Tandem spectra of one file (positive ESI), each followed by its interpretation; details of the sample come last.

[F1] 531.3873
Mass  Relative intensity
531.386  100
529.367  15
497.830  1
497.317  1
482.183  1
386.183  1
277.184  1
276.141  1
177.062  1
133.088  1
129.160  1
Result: Ion formula probably C27H56NaO8+. Another ion of the same compound would help confirm this. It comes off at 384 s.

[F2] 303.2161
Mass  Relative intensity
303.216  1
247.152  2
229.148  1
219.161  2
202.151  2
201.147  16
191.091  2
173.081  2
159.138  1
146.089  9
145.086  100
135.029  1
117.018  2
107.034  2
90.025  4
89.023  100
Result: [M+H]+ of C16H30O5, probably dibutyl 2-butoxybutanedioate, CCCCOC(=O)CC(OCCCC)C(=O)OCCCC. It comes off at 394 s.
Fragment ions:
  89.023 = C3H5O3+
  145.086 = C7H13O3+
  201.147 = C11H21O3+
  303.216 = C16H31O5+ precursor
Chance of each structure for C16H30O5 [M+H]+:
  dibutyl 2-butoxybutanedioate, CCCCOC(=O)CC(OCCCC)C(=O)OCCCC: 72%
  bis(2-methylpropyl) 2-(2-methylpropoxy)butanedioate, CC(C)COC(=O)CC(OCC(C)C)C(=O)OCC(C)C: 3%
  none of these: 25%

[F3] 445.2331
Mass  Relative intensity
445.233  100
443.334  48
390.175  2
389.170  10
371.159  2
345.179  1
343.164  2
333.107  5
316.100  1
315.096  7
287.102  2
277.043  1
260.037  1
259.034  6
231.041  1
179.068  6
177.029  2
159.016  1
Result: Ion formula probably C20H39NaO7P+. It comes off at 396 s.

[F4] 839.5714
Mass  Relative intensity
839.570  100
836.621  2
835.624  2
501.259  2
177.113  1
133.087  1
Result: Ion formula probably C41H84NaO15+. Another ion of the same compound would help confirm this. It comes off at 392 s.

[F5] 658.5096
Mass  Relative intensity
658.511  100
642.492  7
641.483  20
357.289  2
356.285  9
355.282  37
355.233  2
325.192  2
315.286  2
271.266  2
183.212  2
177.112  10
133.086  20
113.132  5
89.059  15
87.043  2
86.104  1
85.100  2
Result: [M+NH4]+ of C33H68O11; a weak lead is C13-Alcohol-10-ethoxylate, CCCCCCCCCCCCCOCCOCCOCCOCCOCCOCCOCCOCCOCCOCCO or something close to it. Class: Organooxygen compounds. It comes off at 394 s.
Fragment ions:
  87.043 = C4H7O2+
  89.059 = C4H9O2+
  113.132 = C8H17+
  133.086 = C6H13O3+
  177.112 = C8H17O4+
  355.233 = C16H35O8+
  355.282 = C21H39O4+
  641.483 = C33H69O11+ (NH3 lost)
  658.511 = C33H72NO11+ precursor
Chance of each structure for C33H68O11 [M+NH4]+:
  C13-Alcohol-10-ethoxylate, CCCCCCCCCCCCCOCCOCCOCCOCCOCCOCCOCCOCCOCCOCCO: 40%
  CC(C)CCCCCCCCCCOCCOCCOCCOCCOCCOCCOCCOCCOCCOCCO: 7%
  none of these: 53%

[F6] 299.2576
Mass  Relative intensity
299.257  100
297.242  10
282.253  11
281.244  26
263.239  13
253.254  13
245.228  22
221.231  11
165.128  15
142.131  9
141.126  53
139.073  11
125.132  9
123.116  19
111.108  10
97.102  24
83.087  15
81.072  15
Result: Ion formula C18H35O3+; adduct and structure open. It comes off at 392 s.

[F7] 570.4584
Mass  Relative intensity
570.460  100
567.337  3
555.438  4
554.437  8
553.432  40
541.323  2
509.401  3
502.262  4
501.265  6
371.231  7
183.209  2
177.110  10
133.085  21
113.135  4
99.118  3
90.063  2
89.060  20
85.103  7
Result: Neutral losses: NH3 to 553.432. Small ions: 89.060 C4H9O2+. No formula scored well. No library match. It comes off at 392 s.

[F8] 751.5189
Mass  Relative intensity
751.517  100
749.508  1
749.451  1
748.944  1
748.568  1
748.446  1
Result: Ion formula probably C37H76NaO13+. Another ion of the same compound would help confirm this. It comes off at 385 s.

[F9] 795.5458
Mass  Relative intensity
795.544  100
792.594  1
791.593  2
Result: Ion formula probably C39H80NaO14+. Another ion of the same compound would help confirm this. It comes off at 388 s.

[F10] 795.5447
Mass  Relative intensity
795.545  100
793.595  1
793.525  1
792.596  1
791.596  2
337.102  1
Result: Ion formula probably C39H80NaO14+. Another ion of the same compound would help confirm this. It comes off at 386 s.

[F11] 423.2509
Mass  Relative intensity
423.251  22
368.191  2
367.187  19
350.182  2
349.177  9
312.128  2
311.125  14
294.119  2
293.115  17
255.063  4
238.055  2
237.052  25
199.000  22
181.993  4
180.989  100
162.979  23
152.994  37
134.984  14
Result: [M+H]+ of C20H39O7P, probably dibutyl 2-dibutoxyphosphorylbutanedioate, CCCCOC(=O)CC(C(=O)OCCCC)P(=O)(OCCCC)OCCCC. It comes off at 396 s.
Fragment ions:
  134.984 = C3H4O4P+
  152.994 = C3H6O5P+
  162.979 = C4H4O5P+
  180.989 = C4H6O6P+
  199.000 = C4H8O7P+
  237.052 = C8H14O6P+
  255.063 = C8H16O7P+
  293.115 = C12H22O6P+
  311.125 = C12H24O7P+
  349.177 = C16H30O6P+ (C4H10O lost)
  367.187 = C16H32O7P+ (C4H8 lost)
  423.251 = C20H40O7P+ precursor
Chance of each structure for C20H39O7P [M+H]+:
  dibutyl 2-dibutoxyphosphorylbutanedioate, CCCCOC(=O)CC(C(=O)OCCCC)P(=O)(OCCCC)OCCCC: 76%
  none of these: 24%

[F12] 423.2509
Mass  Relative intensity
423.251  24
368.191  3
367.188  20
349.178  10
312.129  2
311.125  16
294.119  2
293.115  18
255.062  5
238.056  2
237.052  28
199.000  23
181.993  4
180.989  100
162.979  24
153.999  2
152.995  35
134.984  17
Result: [M+H]+ of C20H39O7P, probably dibutyl 2-dibutoxyphosphorylbutanedioate, CCCCOC(=O)CC(C(=O)OCCCC)P(=O)(OCCCC)OCCCC. It comes off at 396 s.
Fragment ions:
  134.984 = C3H4O4P+
  152.995 = C3H6O5P+
  162.979 = C4H4O5P+
  180.989 = C4H6O6P+
  199.000 = C4H8O7P+
  237.052 = C8H14O6P+
  255.062 = C8H16O7P+
  293.115 = C12H22O6P+
  311.125 = C12H24O7P+
  349.178 = C16H30O6P+ (C4H10O lost)
  367.188 = C16H32O7P+ (C4H8 lost)
  423.251 = C20H40O7P+ precursor
Chance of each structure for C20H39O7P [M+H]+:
  dibutyl 2-dibutoxyphosphorylbutanedioate, CCCCOC(=O)CC(C(=O)OCCCC)P(=O)(OCCCC)OCCCC: 76%
  none of these: 24%

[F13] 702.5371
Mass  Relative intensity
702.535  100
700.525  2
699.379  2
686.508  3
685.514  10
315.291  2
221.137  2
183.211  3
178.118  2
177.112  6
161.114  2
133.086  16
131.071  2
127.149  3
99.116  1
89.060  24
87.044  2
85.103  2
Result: [M+NH4]+ of C35H72O12; a weak lead is CCCCCCCCCCCCCOCCOCCOCCOCCOCCOCCOCCOCCOCCOCCOCCO or something close to it. Class: Organooxygen compounds. It comes off at 393 s.
Fragment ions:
  87.044 = C4H7O2+
  89.060 = C4H9O2+
  99.116 = C7H15+
  131.071 = C6H11O3+
  133.086 = C6H13O3+
  177.112 = C8H17O4+
  183.211 = C13H27+
  221.137 = C10H21O5+
  686.508 = C34H72NO12+ (CH4 lost)
  702.535 = C35H76NO12+ precursor
Chance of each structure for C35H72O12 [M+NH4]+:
  CCCCCCCCCCCCCOCCOCCOCCOCCOCCOCCOCCOCCOCCOCCOCCO: 41%
  CC(C)CCCCCCCCCCOCCOCCOCCOCCOCCOCCOCCOCCOCCOCCOCCO: 7%
  none of these: 52%

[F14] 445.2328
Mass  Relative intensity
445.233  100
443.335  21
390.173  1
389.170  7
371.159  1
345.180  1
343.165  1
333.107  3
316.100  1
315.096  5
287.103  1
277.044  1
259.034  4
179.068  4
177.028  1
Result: Ion formula probably C20H39NaO7P+. Class: Organic phosphonic acids and derivatives. It comes off at 396 s.
Fragment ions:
  177.028 = C4H11NaO4P+
  179.068 = C8H12NaO3+
  259.034 = C8H13NaO6P+
  315.096 = C12H21NaO6P+
  333.107 = C12H23NaO7P+
  371.159 = C16H29NaO6P+ (C4H10O lost)
  389.170 = C16H31NaO7P+ (C4H8 lost)
  445.233 = C20H39NaO7P+ precursor

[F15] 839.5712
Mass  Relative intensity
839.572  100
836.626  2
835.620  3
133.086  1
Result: Ion formula probably C41H84NaO15+. Another ion of the same compound would help confirm this. It comes off at 391 s.

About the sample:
Organism or sample type: Homo sapiens
MS platform: maXis
This injection: material: feces
Project: Danone fermentation study
Tags: fecal, fermentation, fermented foods
